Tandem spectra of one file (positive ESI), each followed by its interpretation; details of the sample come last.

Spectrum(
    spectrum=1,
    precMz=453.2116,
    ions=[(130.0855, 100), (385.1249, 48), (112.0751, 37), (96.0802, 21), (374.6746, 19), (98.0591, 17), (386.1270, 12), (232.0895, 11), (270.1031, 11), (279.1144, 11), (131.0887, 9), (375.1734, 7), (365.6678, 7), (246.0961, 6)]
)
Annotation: By mass alone: 96.0802 C6H10N+. No confident formula. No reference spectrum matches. Retention 291 s.

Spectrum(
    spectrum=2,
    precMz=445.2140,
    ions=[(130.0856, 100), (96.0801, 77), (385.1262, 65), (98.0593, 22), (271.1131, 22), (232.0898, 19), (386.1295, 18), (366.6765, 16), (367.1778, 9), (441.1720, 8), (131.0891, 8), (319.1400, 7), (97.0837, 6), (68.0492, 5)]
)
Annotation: By mass alone: 96.0801 C6H10N+, 68.0492 C4H6N+. No confident formula. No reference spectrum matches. Retention 307 s.

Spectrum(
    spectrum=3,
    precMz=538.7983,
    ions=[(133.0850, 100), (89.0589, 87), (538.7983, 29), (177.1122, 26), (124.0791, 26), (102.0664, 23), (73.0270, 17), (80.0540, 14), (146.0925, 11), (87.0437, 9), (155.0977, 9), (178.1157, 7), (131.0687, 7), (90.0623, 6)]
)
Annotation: By mass alone: 89.0589 C4H9O2+, 87.0437 C4H7O2+. Commonly read as 89.0589 (polyethylene glycol unit), though other structures fit. No confident formula. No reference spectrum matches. Retention 239 s.

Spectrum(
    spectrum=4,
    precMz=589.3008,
    ions=[(464.2179, 100), (465.2239, 85, "C28H33O6+"), (466.2329, 80, "C26H32N3O5+"), (589.2954, 30, "C33H41N4O6+ (precursor)"), (467.2349, 25), (299.1377, 20, "C17H19N2O3+"), (421.2368, 18), (406.2137, 17, "C29H28NO+"), (348.2075, 17), (392.1988, 17, "C28H26NO+"), (346.1902, 13, "C22H24N3O+"), (405.2060, 11, "C26H29O4+"), (447.2123, 8), (333.1849, 7, "C23H25O2+")]
)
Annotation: C33H41N4O6+; most likely C33H40N4O6 as [M+H]+. No structure assigned. Class: Tetrapyrroles and derivatives. (p = 0.87). Retention 275 s.
Ranked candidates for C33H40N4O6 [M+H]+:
- CC=C1C(=CC2=NC(=Cc3[nH]c(CC4NC(=O)C(CC)=C4C)c(C)c3CCC(=O)O)C(CCC(=O)O)=C2C)NC(=O)C1C (in silico) (13%)
- other (87%)

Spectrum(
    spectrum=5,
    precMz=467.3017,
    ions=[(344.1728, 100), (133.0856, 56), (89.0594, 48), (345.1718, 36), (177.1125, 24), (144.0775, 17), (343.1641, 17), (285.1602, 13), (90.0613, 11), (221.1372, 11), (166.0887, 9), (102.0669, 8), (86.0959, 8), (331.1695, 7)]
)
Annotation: By mass alone: 133.0856 C6H13O3+, 89.0594 C4H9O2+, 86.0959 C5H12N+. Commonly read as 133.0856 (polyethylene glycol unit), 89.0594 (polyethylene glycol unit), though other structures fit. No confident formula. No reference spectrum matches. Retention 230 s.

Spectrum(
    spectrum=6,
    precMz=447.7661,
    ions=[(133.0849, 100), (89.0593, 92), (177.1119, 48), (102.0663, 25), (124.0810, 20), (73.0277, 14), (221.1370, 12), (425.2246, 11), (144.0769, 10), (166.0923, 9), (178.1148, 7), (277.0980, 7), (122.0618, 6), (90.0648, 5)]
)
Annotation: By mass alone: 89.0593 C4H9O2+, 73.0277 C3H5O2+. Commonly read as 89.0593 (polyethylene glycol unit), though other structures fit. No confident formula. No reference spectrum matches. Retention 227 s.

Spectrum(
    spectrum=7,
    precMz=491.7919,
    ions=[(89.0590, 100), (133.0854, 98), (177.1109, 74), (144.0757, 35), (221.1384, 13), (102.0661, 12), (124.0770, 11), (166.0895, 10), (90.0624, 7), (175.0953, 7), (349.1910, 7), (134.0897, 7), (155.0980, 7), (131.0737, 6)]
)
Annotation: By mass alone: 144.0757 C5H10N3O2+, 89.0590 C4H9O2+. Commonly read as 89.0590 (polyethylene glycol unit), though other structures fit. No confident formula. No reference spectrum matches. Retention 233 s.

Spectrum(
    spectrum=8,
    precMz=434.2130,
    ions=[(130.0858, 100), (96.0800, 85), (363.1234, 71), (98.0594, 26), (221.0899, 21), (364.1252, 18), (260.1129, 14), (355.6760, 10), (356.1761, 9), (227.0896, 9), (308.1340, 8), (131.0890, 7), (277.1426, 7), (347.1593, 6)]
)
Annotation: By mass alone: 130.0858 C6H12NO2+, 96.0800 C6H10N+. No confident formula. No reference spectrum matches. Retention 292 s.

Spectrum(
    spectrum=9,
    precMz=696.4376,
    ions=[(133.0856, 100, "C6H13O3+ from *CCOCCOCCO"), (89.0585, 50, "C4H9O2+ from *CCOCCO"), (177.1113, 40, "C8H17O4+ from *CCOCCOCCOCCO"), (679.4148, 15), (696.4318, 13, "C30H66NO16+ (precursor)"), (87.0421, 10), (680.4089, 9), (134.0875, 8), (221.1394, 8), (175.0965, 8, "C8H15O4+"), (178.1150, 7), (265.1639, 5, "C12H25O6+ from *CCOCCOCCOCCOCCOCCO"), (309.1895, 4, "C14H29O7+ from *CCOCCOCCOCCOCCOCCOCCO"), (131.0705, 4, "C6H11O3+")]
)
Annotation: [M+NH4]+ of C30H62O16, probably HO-PEG15-OH, OCCOCCOCCOCCOCCOCCOCCOCCOCCOCCOCCOCCOCCOCCOCCO. Class: Organooxygen compounds. (p = 0.76). Retention 212 s.
Ranked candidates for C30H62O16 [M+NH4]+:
- HO-PEG15-OH, OCCOCCOCCOCCOCCOCCOCCOCCOCCOCCOCCOCCOCCOCCOCCO (76%)
- other (24%)

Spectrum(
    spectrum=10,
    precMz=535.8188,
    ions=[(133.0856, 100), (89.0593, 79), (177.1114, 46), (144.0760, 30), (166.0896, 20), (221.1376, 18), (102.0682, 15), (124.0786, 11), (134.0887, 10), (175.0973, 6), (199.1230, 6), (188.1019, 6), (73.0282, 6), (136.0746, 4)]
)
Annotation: By mass alone: 144.0760 C5H10N3O2+, 133.0856 C6H13O3+, 89.0593 C4H9O2+, 73.0282 C3H5O2+. Commonly read as 133.0856 (polyethylene glycol unit), 89.0593 (polyethylene glycol unit), though other structures fit. No confident formula. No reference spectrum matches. Retention 238 s.

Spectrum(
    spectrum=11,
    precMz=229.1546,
    ions=[(142.0856, 100, "C7H12NO2+"), (229.1536, 86, "C11H21N2O3+ (precursor)"), (70.0646, 22, "C4H8N+"), (114.0543, 15, "C5H8NO2+"), (100.0752, 9, "C5H10NO+"), (96.0801, 8, "C6H10N+"), (114.0898, 7), (124.0759, 6, "C7H10NO+"), (116.0695, 4, "C5H10NO2+"), (170.0780, 4)]
)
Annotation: Tentatively Tmap, CC(C(=O)N1CCCC1C(=O)[O-])[N+](C)(C)C (C11H21N2O3, [M]+). Class: Carboxylic acids and derivatives. (p = 0.69). Retention 16 s.
Ranked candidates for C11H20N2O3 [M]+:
- Tmap, CC(C(=O)N1CCCC1C(=O)[O-])[N+](C)(C)C (69%)
- other (31%)

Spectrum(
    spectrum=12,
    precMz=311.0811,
    ions=[(156.0763, 100, "C6H10N3O2+ from *Nc1cc(OC)nc(OC)n1"), (156.0112, 41, "C6H6NO2S+ from *S(=O)(=O)c1ccc(N)cc1"), (108.0438, 38, "C6H6NO+"), (92.0483, 20, "C6H6N+ from *c1ccc(N)cc1"), (311.0815, 15, "C12H15N4O4S+ (precursor)"), (154.0598, 12, "C6H8N3O2+ from *Nc1cc(OC)nc(OC)n1"), (173.0573, 10), (245.1041, 9), (218.0222, 8, "C6H8N3O4S+ from *S(=O)(=O)Nc1cc(OC)nc(OC)n1"), (155.0674, 7), (157.0794, 6), (230.0797, 6), (141.0517, 5), (127.0501, 5, "C5H7N2O2+")]
)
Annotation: [M+H]+ of C12H14N4O4S, probably Sulfadimethoxine, COc1cc(NS(=O)(=O)c2ccc(N)cc2)nc(OC)n1. Class: Benzene and substituted derivatives. (p = 0.79). Retention 229 s.
Ranked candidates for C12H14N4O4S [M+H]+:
- Sulfadimethoxine, COc1cc(NS(=O)(=O)c2ccc(N)cc2)nc(OC)n1 (79%)
- sulphamoprine, COc1cc(OC)nc(NS(=O)(=O)c2ccc(N)cc2)n1 (9%)
- Sulfadoxine, COc1ncnc(NS(=O)(=O)c2ccc(N)cc2)c1OC (5%)
- other (7%)

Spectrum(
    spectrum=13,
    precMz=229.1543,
    ions=[(142.0857, 100, "C7H12NO2+"), (229.1540, 82, "C11H21N2O3+ (precursor)"), (70.0646, 16, "C4H8N+"), (114.0538, 10, "C5H8NO2+"), (143.0896, 6), (96.0803, 6, "C6H10N+"), (124.0746, 4, "C7H10NO+")]
)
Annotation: Tentatively Tmap, CC(C(=O)N1CCCC1C(=O)[O-])[N+](C)(C)C (C11H21N2O3, [M]+). (p = 0.68). Retention 20 s.
Ranked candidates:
- Tmap, CC(C(=O)N1CCCC1C(=O)[O-])[N+](C)(C)C as [M]+ (68%)
- C[N+](C)(C)CCC(=O)N1CCCC1C(=O)O as [M]+ (in silico) (3%)
- other (29%)

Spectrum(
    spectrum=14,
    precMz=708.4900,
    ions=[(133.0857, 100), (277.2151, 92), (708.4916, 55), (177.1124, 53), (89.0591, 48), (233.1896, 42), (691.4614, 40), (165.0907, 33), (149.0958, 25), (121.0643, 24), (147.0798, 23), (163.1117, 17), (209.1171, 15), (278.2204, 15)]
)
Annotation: Precursor loses NH3 to 691.4614. Formula candidates: C36H70NO12+ 0.74. Top candidate: [M+NH4]+ of C36H66O12. Assuming C36H70NO12+: assigned ions: 691.4614 C36H67O12+, 277.2151 C18H29O2+, 233.1896 C16H25O+, 209.1171 C12H17O3+, 177.1124 C8H17O4+, 165.0907 C10H13O2+, 163.1117 C11H15O+, 149.0958 C10H13O+, 147.0798 C10H11O+, 133.0857 C6H13O3+, 121.0643 C8H9O+, 89.0591 C4H9O2+. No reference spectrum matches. Retention 403 s.

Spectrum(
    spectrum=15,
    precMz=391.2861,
    ions=[(325.2516, 100, "C23H33O+"), (147.1157, 85, "C11H15+"), (145.1005, 44, "C11H13+"), (199.1488, 44), (353.2475, 33), (307.2399, 33, "C23H31+"), (213.1636, 27, "C16H21+"), (335.2352, 26), (161.1330, 25), (197.1326, 25, "C15H17+"), (211.1472, 21, "C16H19+"), (157.1014, 19, "C12H13+"), (326.2572, 19), (185.1301, 16)]
)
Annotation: [M+H]+ of C24H38O4; probably 12-Ketolithocholic acid, CC(CCC(=O)O)C1CCC2C3CCC4CC(O)CCC4(C)C3CC(=O)C12C or a near isomer. Class: Steroids and steroid derivatives. (p = 0.86). Retention 339 s.
Ranked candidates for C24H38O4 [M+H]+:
- 12-Ketolithocholic acid, CC(CCC(=O)O)C1CCC2C3CCC4CC(O)CCC4(C)C3CC(=O)C12C (49%)
- 7beta-Hydroxy-12-oxo-5beta-cholan-24-oic Acid, CC(CCC(=O)O)C1CCC2C3C(O)CC4CCCCC4(C)C3CC(=O)C12C (4%)
- other (47%)

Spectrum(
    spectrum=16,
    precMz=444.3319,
    ions=[(121.0640, 100, "C8H9O+"), (165.0910, 59, "C10H13O2+"), (133.0842, 36), (315.1797, 35, "C16H27O6+"), (89.0601, 23), (277.2134, 21), (209.1176, 18, "C12H17O3+"), (122.0683, 17), (135.0795, 13, "C9H11O+"), (233.1871, 12), (147.0794, 11, "C10H11O+"), (149.0948, 11, "C10H13O+"), (177.1116, 9), (337.1614, 8)]
)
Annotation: Tentatively CC(C)(C)CC(C)(C)c1ccc(OCCOCCOCCOCCOCCO)cc1 (C24H42O6, [M+NH4]+). Class: Benzene and substituted derivatives. (p = 0.67). Retention 404 s.
Ranked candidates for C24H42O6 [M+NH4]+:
- CC(C)(C)CC(C)(C)c1ccc(OCCOCCOCCOCCOCCO)cc1 (67%)
- CCCCCC(C)(C)c1ccc(OCCOCCOCCOCCOCCO)cc1 (4%)
- other (29%)

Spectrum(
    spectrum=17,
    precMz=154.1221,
    ions=[(154.1222, 100, "C9H16NO+ (precursor)"), (95.0851, 46, "C7H11+"), (109.0994, 8), (72.0431, 5, "C3H6NO+")]
)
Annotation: [M+H]+ of C9H15NO, probably Gabapentin-lactam, O=C1CC2(CCCCC2)CN1. (p = 0.70). Retention 163 s.
Ranked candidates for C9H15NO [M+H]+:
- Gabapentin-lactam, O=C1CC2(CCCCC2)CN1 (70%)
- 6-methyl-1,3,3a,4,5,6,7,7a-octahydroindol-2-one, CC1CCC2CC(=O)NC2C1 (3%)
- other (27%)

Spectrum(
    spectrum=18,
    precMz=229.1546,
    ions=[(142.0856, 100, "C7H12NO2+"), (229.1540, 92, "C11H21N2O3+ (precursor)"), (70.0644, 20, "C4H8N+"), (114.0538, 10, "C5H8NO2+"), (143.0893, 10), (100.0760, 8, "C5H10NO+"), (124.0741, 8), (96.0794, 6, "C6H10N+"), (114.0907, 4, "C6H12NO+")]
)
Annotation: Tentatively Tmap, CC(C(=O)N1CCCC1C(=O)[O-])[N+](C)(C)C (C11H21N2O3, [M]+). (p = 0.68). Retention 14 s.
Ranked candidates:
- Tmap, CC(C(=O)N1CCCC1C(=O)[O-])[N+](C)(C)C as [M]+ (68%)
- C[N+](C)(C)CCC(=O)N1CCCC1C(=O)O as [M]+ (in silico) (3%)
- other (29%)

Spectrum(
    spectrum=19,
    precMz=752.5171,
    ions=[(133.0853, 100, "C6H13O3+"), (277.2156, 98, "C18H29O2+"), (752.5159, 84, "C38H74NO13+ (precursor)"), (89.0600, 68, "C4H9O2+"), (177.1129, 60), (233.1906, 57), (735.4891, 34, "C38H71O13+"), (278.2216, 28), (175.0940, 26), (165.0885, 21), (321.2443, 20, "C23H31N+•"), (134.0895, 19), (147.0794, 13, "C10H11O+"), (209.1184, 13, "C15H15N+•")]
)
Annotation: Best ion formula, uncertain: C38H74NO13+. (p = 0.85). Retention 406 s.
Ranked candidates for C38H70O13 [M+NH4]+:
- CCCCCCCCc1ccc(OCCOCCOCCOCCOCCOCCOCCOCCOCCOCCOCCOCCO)cc1 (7%)
- CC(C)(C)CC(C)(C)c1ccc(OCCOCCOCCOCCOCCOCCOCCOCCOCCOCCOCCOCCO)cc1 (4%)
- other (89%)

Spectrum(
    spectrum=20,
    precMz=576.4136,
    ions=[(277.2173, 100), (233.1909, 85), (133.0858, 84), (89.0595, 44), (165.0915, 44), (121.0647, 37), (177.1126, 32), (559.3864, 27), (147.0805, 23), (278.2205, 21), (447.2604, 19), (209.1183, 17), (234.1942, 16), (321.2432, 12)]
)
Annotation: Precursor loses NH3 to 559.3864. By mass alone: 133.0858 C6H13O3+, 121.0647 C8H9O+, 89.0595 C4H9O2+. Commonly read as 133.0858 (polyethylene glycol unit), 89.0595 (polyethylene glycol unit), though other structures fit. No confident formula. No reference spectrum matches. Retention 398 s.

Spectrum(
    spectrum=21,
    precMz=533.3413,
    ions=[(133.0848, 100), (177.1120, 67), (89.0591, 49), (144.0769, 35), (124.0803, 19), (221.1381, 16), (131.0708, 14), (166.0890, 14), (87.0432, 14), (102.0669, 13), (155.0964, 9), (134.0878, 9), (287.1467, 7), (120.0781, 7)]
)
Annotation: By mass alone: 89.0591 C4H9O2+, 87.0432 C4H7O2+. Commonly read as 89.0591 (polyethylene glycol unit), though other structures fit. No confident formula. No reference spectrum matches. Retention 239 s.

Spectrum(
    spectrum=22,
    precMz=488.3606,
    ions=[(233.1907, 100), (121.0647, 88, "C8H9O+"), (277.2171, 80), (165.0913, 75, "C10H13O2+"), (133.0858, 61), (359.2074, 53), (89.0596, 47), (147.0805, 31, "C10H11O+"), (177.1131, 22), (209.1173, 21, "C12H17O3+"), (234.1939, 18), (278.2213, 16), (471.3331, 13), (360.2122, 11)]
)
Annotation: Ion formula C26H50NO7+; adduct and structure open. Class: Benzene and substituted derivatives. (p = 1.00). Retention 398 s.

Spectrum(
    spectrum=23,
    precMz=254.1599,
    ions=[(195.1122, 100, "C10H15N2O2+"), (167.1174, 29, "C9H15N2O+"), (125.0703, 23, "C6H9N2O+"), (196.1161, 9), (254.1599, 8, "C11H20N5O2+ (precursor)"), (197.1204, 6), (122.0939, 4), (194.1276, 4, "C10H16N3O+"), (158.9276, 4), (98.0585, 4)]
)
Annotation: [M+H]+ of C11H19N5O2; a weak lead is Verpacamide A, NC(N)=NCCCC1NC(=O)C2CCCN2C1=O or something close to it. Class: Carboxylic acids and derivatives. (p = 0.68). Retention 22 s.
Ranked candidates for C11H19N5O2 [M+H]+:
- Verpacamide A, NC(N)=NCCCC1NC(=O)C2CCCN2C1=O (68%)
- other (32%)

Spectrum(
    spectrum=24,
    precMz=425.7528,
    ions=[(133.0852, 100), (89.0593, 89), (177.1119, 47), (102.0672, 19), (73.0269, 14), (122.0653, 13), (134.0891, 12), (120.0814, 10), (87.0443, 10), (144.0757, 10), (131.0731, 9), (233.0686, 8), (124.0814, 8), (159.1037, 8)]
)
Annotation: By mass alone: 144.0757 C5H10N3O2+, 89.0593 C4H9O2+, 87.0443 C4H7O2+. Commonly read as 89.0593 (polyethylene glycol unit), though other structures fit. No confident formula. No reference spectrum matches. Retention 224 s.

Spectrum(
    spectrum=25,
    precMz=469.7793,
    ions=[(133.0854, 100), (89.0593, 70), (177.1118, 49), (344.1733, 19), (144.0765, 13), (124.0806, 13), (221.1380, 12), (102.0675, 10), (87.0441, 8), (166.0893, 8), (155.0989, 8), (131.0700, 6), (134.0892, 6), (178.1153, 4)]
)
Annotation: By mass alone: 131.0700 C6H11O3+, 89.0593 C4H9O2+, 87.0441 C4H7O2+. Commonly read as 89.0593 (polyethylene glycol unit), though other structures fit. No confident formula. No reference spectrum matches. Retention 229 s.

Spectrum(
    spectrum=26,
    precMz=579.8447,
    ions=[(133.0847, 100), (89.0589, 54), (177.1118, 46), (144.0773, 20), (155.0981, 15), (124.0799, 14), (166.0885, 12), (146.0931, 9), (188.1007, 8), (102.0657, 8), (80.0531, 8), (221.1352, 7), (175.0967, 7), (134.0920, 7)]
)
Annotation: By mass alone: 102.0657 C3H8N3O+, 89.0589 C4H9O2+. Commonly read as 89.0589 (polyethylene glycol unit), though other structures fit. No confident formula. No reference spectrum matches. Retention 243 s.

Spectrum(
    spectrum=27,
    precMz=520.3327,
    ions=[(133.0858, 100, "C6H13O3+ from *CCOCCOCCO"), (89.0591, 90, "C4H9O2+ from *CCOCCO"), (201.1230, 61), (177.1107, 25, "C8H17O4+ from *CCOCCOCCOCCO"), (129.1018, 21), (187.1078, 20), (173.1291, 16), (200.1362, 13), (229.1141, 12), (503.3047, 12, "C22H47O12+"), (221.1387, 9, "C10H21O5+ from *CCOCCOCCOCCOCCO"), (315.1663, 8), (87.0434, 8, "C4H7O2+"), (214.1216, 8, "C14H16NO+")]
)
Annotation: [M+NH4]+ of C22H46O12, probably undecaethylene glycol, OCCOCCOCCOCCOCCOCCOCCOCCOCCOCCOCCO. Class: Organooxygen compounds. (p = 0.81). Retention 193 s.
Ranked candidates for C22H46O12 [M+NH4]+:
- undecaethylene glycol, OCCOCCOCCOCCOCCOCCOCCOCCOCCOCCOCCO (81%)
- CCOC(O)COCCOCCOCCOCCOCCOCCOCCOCCOCCO (7%)
- other (12%)

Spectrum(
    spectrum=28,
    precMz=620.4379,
    ions=[(277.2157, 100, "C18H29O2+"), (133.0853, 96, "C6H13O3+"), (233.1895, 81, "C16H25O+"), (89.0591, 50, "C4H9O2+"), (177.1117, 43, "C8H17O4+"), (540.0062, 40), (121.0644, 36, "C8H9O+"), (165.0903, 34, "C10H13O2+"), (603.4099, 31, "C32H59O10+"), (620.4368, 23, "C32H62NO10+ (precursor)"), (278.2193, 22), (147.0798, 22, "C10H11O+"), (234.1930, 17), (149.0950, 17, "C10H13O+")]
)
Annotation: Tentatively Igepal CA, CC(C)(C)CC(C)(C)c1ccc(OCCOCCOCCOCCOCCOCCOCCOCCOCCO)cc1 (C32H58O10, [M+NH4]+). Class: Benzene and substituted derivatives. (p = 0.56). Retention 401 s.
Ranked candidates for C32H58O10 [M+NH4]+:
- Igepal CA, CC(C)(C)CC(C)(C)c1ccc(OCCOCCOCCOCCOCCOCCOCCOCCOCCO)cc1 (56%)
- CCCCCCCCc1ccc(OCCOCCOCCOCCOCCOCCOCCOCCOCCO)cc1 (13%)
- other (31%)

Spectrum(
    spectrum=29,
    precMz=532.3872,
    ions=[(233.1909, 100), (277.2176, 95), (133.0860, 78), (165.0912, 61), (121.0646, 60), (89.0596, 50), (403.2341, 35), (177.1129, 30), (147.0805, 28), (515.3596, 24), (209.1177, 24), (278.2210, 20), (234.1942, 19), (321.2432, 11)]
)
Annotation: Precursor loses NH3 to 515.3596. By mass alone: 165.0912 C10H13O2+, 133.0860 C6H13O3+, 121.0646 C8H9O+, 89.0596 C4H9O2+. Commonly read as 133.0860 (polyethylene glycol unit), 89.0596 (polyethylene glycol unit), though other structures fit. No confident formula. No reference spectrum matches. Retention 398 s.

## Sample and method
Organism or sample type: Homo sapiens
MS platform: maXis
Preparation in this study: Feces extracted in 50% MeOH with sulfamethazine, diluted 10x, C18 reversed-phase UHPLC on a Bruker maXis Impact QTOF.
Method: C18 RP-UHPLC, Bruker maXis Impact
Material: feces
Extract: 50% methanol
Clinical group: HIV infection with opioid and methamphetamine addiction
Treatment: no buffer
Data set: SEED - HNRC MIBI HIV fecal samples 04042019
